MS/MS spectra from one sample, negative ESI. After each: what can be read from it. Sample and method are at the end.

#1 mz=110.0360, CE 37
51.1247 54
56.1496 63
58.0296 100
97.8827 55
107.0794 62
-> The ion is C4H4N3O-. Some main peaks are unassigned, so the spectrum may be mixed. RT 1481 s.

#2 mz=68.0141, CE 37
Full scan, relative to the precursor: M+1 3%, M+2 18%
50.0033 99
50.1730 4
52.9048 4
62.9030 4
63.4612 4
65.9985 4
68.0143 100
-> C3H2NO-; most likely C3H3NO as [M-H]-. No structure assigned. Estimated probability 0.90. RT 1482 s.
Assigned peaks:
50.0033: C3N-
68.0143: C3H2NO- (precursor)

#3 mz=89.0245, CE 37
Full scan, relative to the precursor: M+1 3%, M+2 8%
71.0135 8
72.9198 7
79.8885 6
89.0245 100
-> C3H5O3-; most likely C3H6O3 as [M-H]-. No structure assigned. RT 1488 s.

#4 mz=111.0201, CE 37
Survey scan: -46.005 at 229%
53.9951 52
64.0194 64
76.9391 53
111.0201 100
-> The ion is C4H3N2O2-. RT 1512 s.

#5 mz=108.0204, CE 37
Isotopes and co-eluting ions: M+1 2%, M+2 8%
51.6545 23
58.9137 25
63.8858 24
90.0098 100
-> C4H2N3O-; most likely C4H3N3O as [M-H]-. No structure assigned. Estimated probability 0.74. RT 1533 s.
Assigned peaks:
90.0098: C4N3-

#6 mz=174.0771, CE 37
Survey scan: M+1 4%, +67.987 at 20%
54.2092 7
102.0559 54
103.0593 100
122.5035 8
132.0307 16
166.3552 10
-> C7H12NO4-; most likely C7H13NO4 as [M-H]-. No structure assigned. Some main peaks are unassigned, so the spectrum may be mixed. RT 1537 s.

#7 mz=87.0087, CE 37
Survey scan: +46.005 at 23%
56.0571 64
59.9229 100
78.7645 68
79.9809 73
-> Best ion formula, uncertain: C3H3O3-. Some main peaks are unassigned, so the spectrum may be mixed. RT 1544 s.

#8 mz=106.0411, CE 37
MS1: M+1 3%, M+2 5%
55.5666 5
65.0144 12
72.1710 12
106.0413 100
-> The ion is C5H4N3-. A better scan would help confirm this. RT 1565 s.

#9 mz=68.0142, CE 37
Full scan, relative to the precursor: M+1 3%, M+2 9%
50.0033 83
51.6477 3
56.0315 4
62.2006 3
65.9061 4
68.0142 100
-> C3H2NO-; most likely C3H3NO as [M-H]-. No structure assigned. Estimated probability 0.92. RT 1583 s.
Assigned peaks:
50.0033: C3N-
68.0142: C3H2NO- (precursor)

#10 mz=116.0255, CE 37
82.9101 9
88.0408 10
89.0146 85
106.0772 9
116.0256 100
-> C6H2N3-; most likely C6H3N3 as [M-H]-. No structure assigned. Estimated probability 0.83. The spectrum may be mixed. RT 1600 s.

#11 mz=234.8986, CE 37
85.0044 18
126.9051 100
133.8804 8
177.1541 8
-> Likely inorganic or metal-containing ion. Estimated probability 0.65. RT 1622 s.

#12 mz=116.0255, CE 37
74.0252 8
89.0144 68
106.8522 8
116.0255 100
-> C6H2N3-; most likely C6H3N3 as [M-H]-. No structure assigned. Estimated probability 0.88. The spectrum may be mixed. RT 1626 s.

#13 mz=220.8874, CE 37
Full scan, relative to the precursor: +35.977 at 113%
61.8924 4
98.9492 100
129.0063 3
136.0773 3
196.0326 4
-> Likely inorganic or metal-containing ion. Estimated probability 0.65. RT 1648 s.

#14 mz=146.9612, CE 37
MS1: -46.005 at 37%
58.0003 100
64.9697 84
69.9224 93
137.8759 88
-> Likely inorganic or metal-containing ion. Estimated probability 0.65. RT 1662 s.

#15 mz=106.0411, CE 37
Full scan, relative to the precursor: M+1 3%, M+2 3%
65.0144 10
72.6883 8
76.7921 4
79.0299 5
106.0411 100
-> The ion is C5H4N3-. Estimated probability 1.00. RT 1665 s.
Assigned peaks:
65.0144: C3HN2-
79.0299: C4H3N2-
106.0411: C5H4N3- (precursor)

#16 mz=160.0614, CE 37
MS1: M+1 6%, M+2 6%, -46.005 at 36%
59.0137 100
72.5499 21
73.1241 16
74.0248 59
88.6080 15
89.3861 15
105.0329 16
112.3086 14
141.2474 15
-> The ion is C6H10NO4-. Estimated probability 0.98. RT 1675 s.
Assigned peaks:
59.0137: C2H3O2-
74.0248: C2H4NO2-

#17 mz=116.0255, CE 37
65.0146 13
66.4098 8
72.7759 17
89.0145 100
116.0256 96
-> C6H2N3-; most likely C6H3N3 as [M-H]-. No structure assigned. Estimated probability 0.99. The spectrum may be mixed. RT 1677 s.
Possible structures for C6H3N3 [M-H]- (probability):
prop-1-ene-1,1,3-tricarbonitrile, N#CCC=C(C#N)C#N, p=0.06
1H-pyrrole-3,4-dicarbonitrile, N#Cc1c[nH]cc1C#N, p=0.03
1H-pyrrole-2,3-dicarbonitrile, N#Cc1cc[nH]c1C#N, p=0.03
other, p=0.88

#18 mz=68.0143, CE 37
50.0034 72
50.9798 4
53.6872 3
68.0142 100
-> C3H2NO-; most likely C3H3NO as [M-H]-. No structure assigned. Estimated probability 0.92. RT 1684 s.
Assigned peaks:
50.0034: C3N-
68.0142: C3H2NO- (precursor)

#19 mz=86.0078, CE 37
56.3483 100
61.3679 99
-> Best ion formula, uncertain: C2HN2O2-. What was isolated is the M+1 isotope of that ion. RT 1693 s.

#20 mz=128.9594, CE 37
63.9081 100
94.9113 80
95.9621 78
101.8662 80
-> Likely inorganic or metal-containing ion. Estimated probability 0.65. RT 1718 s.

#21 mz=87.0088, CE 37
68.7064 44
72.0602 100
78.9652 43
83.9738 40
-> The ion is C3H3O3-. Some main peaks are unassigned, so the spectrum may be mixed. RT 1726 s.

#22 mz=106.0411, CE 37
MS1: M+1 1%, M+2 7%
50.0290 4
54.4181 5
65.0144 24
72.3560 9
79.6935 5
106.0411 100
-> The ion is C5H4N3-. A better scan would help confirm this. Estimated probability 0.97. RT 1741 s.
Assigned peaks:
65.0144: C3HN2-
106.0411: C5H4N3- (precursor)

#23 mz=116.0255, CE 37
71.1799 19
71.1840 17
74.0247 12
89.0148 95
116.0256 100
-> C6H2N3-; most likely C6H3N3 as [M-H]-. No structure assigned. Estimated probability 0.99. The spectrum may be mixed. RT 1754 s.
Possible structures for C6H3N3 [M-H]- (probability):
prop-1-ene-1,1,3-tricarbonitrile, N#CCC=C(C#N)C#N, p=0.11
1H-pyrrole-3,4-dicarbonitrile, N#Cc1c[nH]cc1C#N, p=0.04
1H-pyrrole-2,3-dicarbonitrile, N#Cc1cc[nH]c1C#N, p=0.03
other, p=0.82

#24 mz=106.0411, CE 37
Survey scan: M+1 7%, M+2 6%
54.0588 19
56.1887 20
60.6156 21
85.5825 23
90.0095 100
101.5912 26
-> The ion is C5H4N3-. A better scan would help confirm this. Some main peaks are unassigned, so the spectrum may be mixed. RT 1761 s.

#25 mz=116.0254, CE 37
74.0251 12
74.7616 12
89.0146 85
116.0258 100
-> C6H2N3-; most likely C6H3N3 as [M-H]-. No structure assigned. Estimated probability 0.99. The spectrum may be mixed. RT 1779 s.
Possible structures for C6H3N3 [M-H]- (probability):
prop-1-ene-1,1,3-tricarbonitrile, N#CCC=C(C#N)C#N, p=0.11
1H-pyrrole-3,4-dicarbonitrile, N#Cc1c[nH]cc1C#N, p=0.04
1H-pyrrole-2,3-dicarbonitrile, N#Cc1cc[nH]c1C#N, p=0.03
other, p=0.82

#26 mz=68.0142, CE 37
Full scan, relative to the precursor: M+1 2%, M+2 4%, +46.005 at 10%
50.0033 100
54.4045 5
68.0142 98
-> The ion is C3H2NO-. Another ion of the same compound would help confirm this. Estimated probability 0.92. RT 1787 s.
Assigned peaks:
50.0033: C3N-
68.0142: C3H2NO- (precursor)

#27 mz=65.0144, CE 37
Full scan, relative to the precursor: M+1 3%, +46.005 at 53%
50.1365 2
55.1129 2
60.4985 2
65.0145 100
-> The ion is C3HN2-. May be an in-source fragment. RT 1788 s.

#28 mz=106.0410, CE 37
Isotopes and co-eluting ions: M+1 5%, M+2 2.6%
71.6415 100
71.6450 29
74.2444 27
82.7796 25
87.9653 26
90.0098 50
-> The ion is C5H4N3-. A better scan would help confirm this. Some main peaks are unassigned, so the spectrum may be mixed. RT 1811 s.

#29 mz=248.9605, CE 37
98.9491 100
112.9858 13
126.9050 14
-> Tentative formulas, best first: C8H3ClFO6- 0.99. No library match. The spectrum may be mixed. RT 1811 s.

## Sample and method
Organism: Mus musculus
Mass spectrometer: Thermo Q Exactive Plus Orbitrap
This injection: genotype: GLS2 knockout; time: 60 min after glutamine; treatment: 5 mM glutamine resupply after glutamine-free medium; material: primary hepatocytes; chromatography: Other; HILICpak VT50 2D column (150 mm x 2.0 mm, 5 µm particle size, Shodex, Japan)
Study: GLS2KO vs WT mouse hepatocytes
